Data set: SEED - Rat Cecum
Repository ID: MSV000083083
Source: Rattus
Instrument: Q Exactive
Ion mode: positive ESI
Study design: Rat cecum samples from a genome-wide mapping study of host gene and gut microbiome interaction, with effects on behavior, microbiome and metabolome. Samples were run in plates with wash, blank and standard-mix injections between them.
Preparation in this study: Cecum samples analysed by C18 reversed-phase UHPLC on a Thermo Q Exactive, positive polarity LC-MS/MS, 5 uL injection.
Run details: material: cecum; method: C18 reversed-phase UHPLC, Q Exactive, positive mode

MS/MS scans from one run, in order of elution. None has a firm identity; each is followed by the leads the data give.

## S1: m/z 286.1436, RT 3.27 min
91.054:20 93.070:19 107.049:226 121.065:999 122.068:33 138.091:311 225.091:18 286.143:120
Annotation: Likely 3-(4-hydroxyphenyl)-N-[2-(4-hydroxyphenyl)ethyl]propanamide, O=C(CCc1ccc(O)cc1)NCCc1ccc(O)cc1 (C17H19NO3, [M+H]+). Class: Phenols.
Structure candidates for C17H19NO3 [M+H]+, most likely first: 3-(4-hydroxyphenyl)-N-[2-(4-hydroxyphenyl)ethyl]propanamide, O=C(CCc1ccc(O)cc1)NCCc1ccc(O)cc1 72%; none of these 28%
Annotated peaks: 107.049: C7H7O+ hydroxybenzyl; 121.065: C8H9O+; 138.091: C8H12NO+; 286.143: precursor

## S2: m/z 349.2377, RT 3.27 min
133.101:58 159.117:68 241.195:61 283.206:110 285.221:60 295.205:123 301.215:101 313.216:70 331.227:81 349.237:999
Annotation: [M+H]+ of C21H32O4; best candidate, uncertain: Alfadolone, CC12CC(=O)C3C(CCC4CC(O)CCC43C)C1CCC2C(=O)CO. Class: Steroids and steroid derivatives.
Structure candidates for C21H32O4 [M+H]+, most likely first: Alfadolone, CC12CC(=O)C3C(CCC4CC(O)CCC43C)C1CCC2C(=O)CO 61%; CC(=O)C1(O)CCC2C3CCC4CC(O)CCC4(C)C3C(=O)CC21C 7%; CC12CCCCC1CCC1C2C2CC3(C(O)O2)C(C(=O)CO)CCC13 5%; CC12CCC(O)CC1CCC1C2C(=O)CC2(C)C1CCC(=O)C2(C)O 4%; none of these 23%
Annotated peaks: 133.101: C10H13+; 159.117: C12H15+; 241.195: C18H25+; 283.206: C20H27O+ loss of CH6O3; 285.221: C20H29O+ loss of CH2O2 + H2O; 295.205: C21H27O+ loss of 3 H2O; 301.215: C20H29O2+ loss of CH4O2; 313.216: C21H29O2+ loss of 2 H2O; 331.227: C21H31O3+ loss of H2O; 349.237: precursor

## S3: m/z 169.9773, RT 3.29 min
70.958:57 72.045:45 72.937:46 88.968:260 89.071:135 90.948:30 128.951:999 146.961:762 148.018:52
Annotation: Reads as inorganic or metal-containing ion.

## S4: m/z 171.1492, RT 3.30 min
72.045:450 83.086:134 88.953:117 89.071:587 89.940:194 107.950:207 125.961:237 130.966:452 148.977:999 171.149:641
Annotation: Ion formula probably C9H19N2O+. Much of the strong signal is not assigned to this ion.

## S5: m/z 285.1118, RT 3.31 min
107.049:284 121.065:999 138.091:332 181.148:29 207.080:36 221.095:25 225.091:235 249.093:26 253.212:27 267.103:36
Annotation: C17H17O4+; most likely C17H16O4 as [M+H]+. No structure assigned.
Annotated peaks: 107.049: C7H7O+; 121.065: C8H9O+; 225.091: C15H13O2+ loss of C2H4O2

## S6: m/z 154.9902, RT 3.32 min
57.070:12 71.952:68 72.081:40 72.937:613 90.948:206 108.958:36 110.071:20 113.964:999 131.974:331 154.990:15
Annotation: Reads as inorganic or metal-containing ion.

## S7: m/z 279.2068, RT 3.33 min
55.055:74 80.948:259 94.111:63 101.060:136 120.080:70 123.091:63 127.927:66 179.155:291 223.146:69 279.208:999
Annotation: Ion formula probably C16H27N2O2+. This scan alone may not settle the call.
Annotated peaks: 55.055: C4H7+; 101.060: C5H9O2+; 120.080: C8H10N+; 123.091: C7H11N2+; 179.155: C11H19N2+; 279.208: precursor

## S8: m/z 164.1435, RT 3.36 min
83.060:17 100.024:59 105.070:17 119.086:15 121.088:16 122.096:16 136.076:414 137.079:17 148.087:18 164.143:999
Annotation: Composition C11H18N+; not identified further.

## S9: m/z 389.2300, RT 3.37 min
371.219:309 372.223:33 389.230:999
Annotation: [M+Na]+ of C21H34O5; best candidate, uncertain: Arbaprostil, CCCCCC(C)(O)C=CC1C(O)CC(=O)C1CC=CCCCC(=O)O. Class: Fatty Acyls.
Structure candidates for C21H34O5 [M+Na]+, most likely first: Arbaprostil, CCCCCC(C)(O)C=CC1C(O)CC(=O)C1CC=CCCCC(=O)O 65%; Prostaglandin E2 methyl ester, CCCCCC(O)C=CC1C(O)CC(=O)C1CC=CCCCC(=O)OC 4%; CCCCCC(O)C=CC1C(CCCCCCC(=O)O)=C(C=O)CC1O 3%; none of these 28%
Annotated peaks: 371.219: C21H32NaO4+ loss of H2O; 389.230: precursor

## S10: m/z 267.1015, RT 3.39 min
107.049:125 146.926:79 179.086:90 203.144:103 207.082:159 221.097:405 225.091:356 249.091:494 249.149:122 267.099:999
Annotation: Precursor loses H2O to 249.091, C2H2O to 225.091, CH2O2 to 221.097. Formula candidates: C17H15O3+ (score 0.95, explains 55%). Assuming C17H15O3+: fragment formulas: 249.091 C17H13O2+, 225.091 C15H13O2+, 221.097 C16H13O+, 179.086 C14H11+, 107.049 C7H7O+.

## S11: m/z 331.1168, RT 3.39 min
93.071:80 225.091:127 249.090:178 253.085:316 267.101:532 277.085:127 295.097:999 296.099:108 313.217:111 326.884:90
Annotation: C18H19O6+; most likely C18H18O6 as [M+H]+. No structure assigned.
Structure candidates for C18H18O6 [M+H]+, most likely first: O=C(O)CCc1ccc(O)c(-c2cc(CCC(=O)O)ccc2O)c1 26%; O=C(O)CCc1ccc(Oc2cc(CCC(=O)O)ccc2O)cc1 8%; none of these 66%
Annotated peaks: 93.071: C7H9+; 225.091: C15H13O2+; 249.090: C17H13O2+ loss of CH6O4; 253.085: C16H13O3+ loss of C2H6O3; 267.101: C17H15O3+ loss of CH2O2 + H2O; 277.085: C18H13O3+ loss of 3 H2O; 295.097: C18H15O4+ loss of 2 H2O

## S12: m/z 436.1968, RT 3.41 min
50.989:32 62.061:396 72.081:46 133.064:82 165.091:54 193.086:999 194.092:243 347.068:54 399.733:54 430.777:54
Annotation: Small ions: 62.061 C2H8NO+.

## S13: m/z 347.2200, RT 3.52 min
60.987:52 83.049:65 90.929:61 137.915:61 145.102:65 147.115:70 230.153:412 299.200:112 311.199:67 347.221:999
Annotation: Composition C21H31O4+; not identified further. This scan alone may not settle the call.

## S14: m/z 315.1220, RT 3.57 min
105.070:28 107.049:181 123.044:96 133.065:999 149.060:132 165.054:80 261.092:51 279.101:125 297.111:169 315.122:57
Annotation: [M+H]+ of C18H18O5; a weak lead is 6-Hydroxyenterolactone, O=C1OCC(Cc2cccc(O)c2)C1Cc1cc(O)ccc1O or something close to it. Class: Furanoid lignans.
Structure candidates for C18H18O5 [M+H]+, most likely first: 5-Hydroxyenterolactone, O=C1OCC(Cc2cccc(O)c2)C1Cc1cc(O)cc(O)c1 26%; 4'-Hydroxyenterolactone, O=C1OCC(Cc2ccc(O)c(O)c2)C1Cc1cccc(O)c1 10%; 4-Hydroxyenterolactone, O=C1OCC(Cc2cccc(O)c2)C1Cc1ccc(O)c(O)c1 8%; 6'-Hydroxyenterolactone, O=C1OCC(Cc2cc(O)ccc2O)C1Cc1cccc(O)c1 4%; 6-Hydroxyenterolactone, O=C1OCC(Cc2cccc(O)c2)C1Cc1cc(O)ccc1O 4%; none of these 48%
Annotated peaks: 107.049: C7H7O+; 123.044: C7H7O2+; 133.065: C9H9O+; 149.060: C9H9O2+; 165.054: C9H9O3+; 261.092: C18H13O2+ loss of 3 H2O; 279.101: C18H15O3+ loss of 2 H2O; 297.111: C18H17O4+ loss of H2O; 315.122: precursor

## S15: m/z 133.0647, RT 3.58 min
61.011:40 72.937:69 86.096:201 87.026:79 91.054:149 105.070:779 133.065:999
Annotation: Precursor loses CO to 105.070, C2H2O to 91.054. Small ions: 105.070 C8H9+, 91.054 C7H7+, 86.096 C5H12N+. Commonly read as 91.054 (benzyl or tropylium), 86.096 (leucine or isoleucine immonium), though other structures fit.

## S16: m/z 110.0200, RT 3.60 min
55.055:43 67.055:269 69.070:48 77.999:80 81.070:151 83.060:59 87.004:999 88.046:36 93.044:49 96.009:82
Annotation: Probably not a sample metabolite as such: magnesium adduct ion, MgC2H4N3O+. This scan alone may not settle the call.

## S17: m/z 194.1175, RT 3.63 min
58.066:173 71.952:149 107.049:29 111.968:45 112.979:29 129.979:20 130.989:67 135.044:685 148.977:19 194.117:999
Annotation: C11H16NO2+; most likely C11H16NO2 as [M]+. No structure assigned.
Structure candidates for C11H16NO2 [M]+, most likely first: (4-carboxyphenyl)methyl-trimethylazanium, C[N+](C)(C)Cc1ccc(C(=O)O)cc1 48%; (3-carboxyphenyl)methyl-trimethylazanium, C[N+](C)(C)Cc1cccc(C(=O)O)c1 3%; none of these 49%
Annotated peaks: 58.066: C3H8N+; 107.049: C7H7O+ loss of C4H9NO; 135.044: C8H7O2+ loss of C3H9N; 194.117: precursor

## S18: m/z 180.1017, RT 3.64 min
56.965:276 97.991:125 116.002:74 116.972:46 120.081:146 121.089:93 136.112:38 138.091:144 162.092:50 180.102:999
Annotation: Composition C10H14NO2+; not identified further.

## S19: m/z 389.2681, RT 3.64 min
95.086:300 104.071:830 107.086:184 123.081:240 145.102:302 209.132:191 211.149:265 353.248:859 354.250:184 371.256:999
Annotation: Ion formula probably C24H37O4+.
Annotated peaks: 95.086: C7H11+; 107.086: C8H11+; 123.081: C8H11O+; 145.102: C11H13+; 209.132: C16H17+; 211.149: C16H19+; 353.248: C24H33O2+ loss of 2 H2O

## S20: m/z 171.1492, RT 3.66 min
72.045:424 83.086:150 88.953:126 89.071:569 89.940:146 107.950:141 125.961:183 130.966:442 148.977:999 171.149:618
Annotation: Ion formula probably C9H19N2O+.

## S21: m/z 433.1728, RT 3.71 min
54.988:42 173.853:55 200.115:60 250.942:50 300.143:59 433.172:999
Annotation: Ion formula probably C23H26N2NaO5+.

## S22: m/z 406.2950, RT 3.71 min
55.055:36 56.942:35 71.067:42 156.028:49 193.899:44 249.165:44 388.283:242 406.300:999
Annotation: Formula candidates: C24H40NO4+ (score 0.93, explains 40%). Top candidate: [M+H]+ of C24H39NO4. Assuming C24H40NO4+: fragment formulas: 388.283 C24H38NO3+, 156.028 C6H6NO4+, 55.055 C4H7+.

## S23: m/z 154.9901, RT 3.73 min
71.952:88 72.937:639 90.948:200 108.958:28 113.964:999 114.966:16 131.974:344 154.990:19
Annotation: Reads as inorganic or metal-containing ion.

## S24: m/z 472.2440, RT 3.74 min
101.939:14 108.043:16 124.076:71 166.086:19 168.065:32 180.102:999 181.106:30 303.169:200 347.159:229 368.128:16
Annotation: Formula candidates: C25H34N3O6+ (score 0.52, explains 85%). Top candidate: [M+H]+ of C25H33N3O6. Assuming C25H34N3O6+: fragments: 347.159 C18H23N2O5+, 303.169 C17H23N2O3+, 180.102 C10H14NO2+, 124.076 C7H10NO+.

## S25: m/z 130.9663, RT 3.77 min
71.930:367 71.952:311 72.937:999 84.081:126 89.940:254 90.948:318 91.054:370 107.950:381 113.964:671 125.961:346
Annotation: Reads as inorganic or metal-containing ion.

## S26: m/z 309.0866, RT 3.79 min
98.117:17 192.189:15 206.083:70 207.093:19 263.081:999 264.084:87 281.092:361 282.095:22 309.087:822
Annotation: Likely Flazin, O=C(O)c1cc2c([nH]c3ccccc32)c(-c2ccc(CO)o2)n1 (C17H12N2O4, [M+H]+).
Structure candidates for C17H12N2O4 [M+H]+, most likely first: Flazin, O=C(O)c1cc2c([nH]c3ccccc32)c(-c2ccc(CO)o2)n1 75%; none of these 25%
Annotated peaks: 263.081: C16H11N2O2+ loss of CH2O2; 281.092: C16H13N2O3+ loss of CO; 309.087: precursor

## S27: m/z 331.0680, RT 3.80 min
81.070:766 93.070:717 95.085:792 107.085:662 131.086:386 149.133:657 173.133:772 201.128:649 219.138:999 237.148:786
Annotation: Composition C17H12N2NaO4+; not identified further. Another ion of the same compound would help confirm this. Much of the strong signal is not assigned to this ion.

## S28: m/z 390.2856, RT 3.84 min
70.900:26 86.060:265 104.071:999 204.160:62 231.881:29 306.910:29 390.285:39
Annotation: Small ions: 104.071 C4H10NO2+, 86.060 C4H8NO+. Formula candidates: C20H40NO6+ (score 0.40, explains 78%).

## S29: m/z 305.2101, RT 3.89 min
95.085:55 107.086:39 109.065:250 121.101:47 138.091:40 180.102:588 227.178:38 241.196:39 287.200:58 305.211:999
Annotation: Composition C19H29O3+; not identified further. This scan alone may not settle the call.

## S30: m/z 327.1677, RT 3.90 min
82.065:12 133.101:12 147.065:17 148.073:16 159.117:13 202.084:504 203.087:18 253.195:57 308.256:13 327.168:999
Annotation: C17H24N2NaO3+; most likely C17H24N2O3 as [M+Na]+. No structure assigned. This scan alone may not settle the call.
Annotated peaks: 202.084: C10H13NNaO2+; 327.168: precursor
